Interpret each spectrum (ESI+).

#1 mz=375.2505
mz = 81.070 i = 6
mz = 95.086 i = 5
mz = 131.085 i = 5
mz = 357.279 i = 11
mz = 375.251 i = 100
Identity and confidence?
The ion is C21H36NaO4+. Another ion of the same compound would help confirm this. tR 6.7 min.

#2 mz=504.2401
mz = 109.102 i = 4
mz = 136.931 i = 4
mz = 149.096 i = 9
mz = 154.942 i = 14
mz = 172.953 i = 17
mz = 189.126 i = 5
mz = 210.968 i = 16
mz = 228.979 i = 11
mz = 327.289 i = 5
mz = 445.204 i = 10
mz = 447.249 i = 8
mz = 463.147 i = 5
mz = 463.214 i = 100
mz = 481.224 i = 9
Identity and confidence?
Tentative composition C25H39NNaO6S+. Another ion of the same compound would help confirm this. tR 6.2 min.
Assigned peaks: 463.214 C23H36NaO6S+ (C2H3N lost) | 445.204 C23H34NaO5S+ (C2H5NO lost) | 228.979 C6H6NaO6S+ | 210.968 C6H4NaO5S+ | 172.953 C3H2NaO5S+ | 154.942 C3NaO4S+ | 149.096 C10H13O+ | 109.102 C8H13+

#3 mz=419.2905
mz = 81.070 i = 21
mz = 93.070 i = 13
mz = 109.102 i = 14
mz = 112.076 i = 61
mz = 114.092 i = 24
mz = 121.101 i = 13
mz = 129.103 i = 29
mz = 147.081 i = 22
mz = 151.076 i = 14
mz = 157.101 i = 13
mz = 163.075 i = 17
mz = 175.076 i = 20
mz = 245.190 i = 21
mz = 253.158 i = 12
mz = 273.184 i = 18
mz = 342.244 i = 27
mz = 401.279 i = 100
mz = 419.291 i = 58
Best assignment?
Small ions: 129.103 C6H13N2O+, 114.092 C6H12NO+, 112.076 C6H10NO+, 109.102 C8H13+, 93.070 C7H9+, 81.070 C6H9+. tR 5.2 min.

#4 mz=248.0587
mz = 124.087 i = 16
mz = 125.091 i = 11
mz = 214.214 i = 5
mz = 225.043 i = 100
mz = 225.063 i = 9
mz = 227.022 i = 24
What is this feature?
Reads as siloxane background ion. tR 7.3 min.

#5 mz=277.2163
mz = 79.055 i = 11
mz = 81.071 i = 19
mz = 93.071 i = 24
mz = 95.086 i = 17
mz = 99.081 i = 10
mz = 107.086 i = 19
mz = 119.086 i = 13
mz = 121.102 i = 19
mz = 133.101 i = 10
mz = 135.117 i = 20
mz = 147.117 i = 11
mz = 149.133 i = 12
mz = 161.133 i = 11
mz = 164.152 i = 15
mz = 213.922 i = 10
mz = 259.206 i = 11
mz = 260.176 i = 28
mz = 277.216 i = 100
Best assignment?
The ion is C18H29O2+. tR 4.7 min.
Assigned peaks: 277.216 C18H29O2+ (precursor) | 259.206 C18H27O+ (H2O lost) | 161.133 C12H17+ | 149.133 C11H17+ | 147.117 C11H15+ | 133.101 C10H13+ | 119.086 C9H11+ | 107.086 C8H11+ | 99.081 C6H11O+ | 95.086 C7H11+ | 93.071 C7H9+ | 81.071 C6H9+ | 79.055 C6H7+

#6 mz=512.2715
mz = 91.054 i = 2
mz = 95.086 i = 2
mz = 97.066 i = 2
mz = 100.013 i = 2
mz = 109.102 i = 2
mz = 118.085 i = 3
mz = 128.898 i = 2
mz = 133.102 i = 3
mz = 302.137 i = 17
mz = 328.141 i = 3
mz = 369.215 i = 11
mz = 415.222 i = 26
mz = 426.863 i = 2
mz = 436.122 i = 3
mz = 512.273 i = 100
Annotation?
Likely formula C26H39N3O6 ([M+Na]+, ion C26H39N3NaO6+). This scan alone may not settle the call. tR 4.9 min.
Assigned peaks: 512.273 C26H39N3NaO6+ (precursor) | 415.222 C21H32N2NaO5+ (C5H7NO lost) | 369.215 C20H30N2NaO3+ | 302.137 C15H21NNaO4+ | 133.102 C10H13+ | 109.102 C8H13+ | 97.066 C6H9O+ | 95.086 C7H11+ | 91.054 C7H7+

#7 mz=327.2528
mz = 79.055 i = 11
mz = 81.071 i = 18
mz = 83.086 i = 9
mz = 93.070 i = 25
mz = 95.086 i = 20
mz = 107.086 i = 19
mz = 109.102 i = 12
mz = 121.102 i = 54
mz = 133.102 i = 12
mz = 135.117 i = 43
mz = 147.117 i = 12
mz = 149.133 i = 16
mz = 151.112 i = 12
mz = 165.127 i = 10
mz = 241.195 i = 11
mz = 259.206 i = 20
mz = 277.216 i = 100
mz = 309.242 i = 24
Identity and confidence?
Likely formula C19H34O4 ([M+H]+, ion C19H35O4+). tR 6.9 min.
Assigned peaks: 309.242 C19H33O3+ (H2O lost) | 277.216 C18H29O2+ (CH6O2 lost) | 259.206 C18H27O+ (CH8O3 lost) | 241.195 C18H25+ (CH10O4 lost) | 165.127 C11H17O+ | 151.112 C10H15O+ | 149.133 C11H17+ | 147.117 C11H15+ | 133.102 C10H13+ | 109.102 C8H13+ | 107.086 C8H11+ | 95.086 C7H11+ | 93.070 C7H9+ | 83.086 C6H11+ | 81.071 C6H9+ | 79.055 C6H7+

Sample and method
Source: Mus musculus
Instrument: Q Exactive
This injection: diet phase: returned to normal diet; method: C18 reverse phase, ESI positive, Q Exactive, microflow; health: healthy; extract: methanol-water (4:1); material: feces; time: day 8; treatment: iron-deficient diet
Study: 09182020 Mouse diet study microflow
Keywords: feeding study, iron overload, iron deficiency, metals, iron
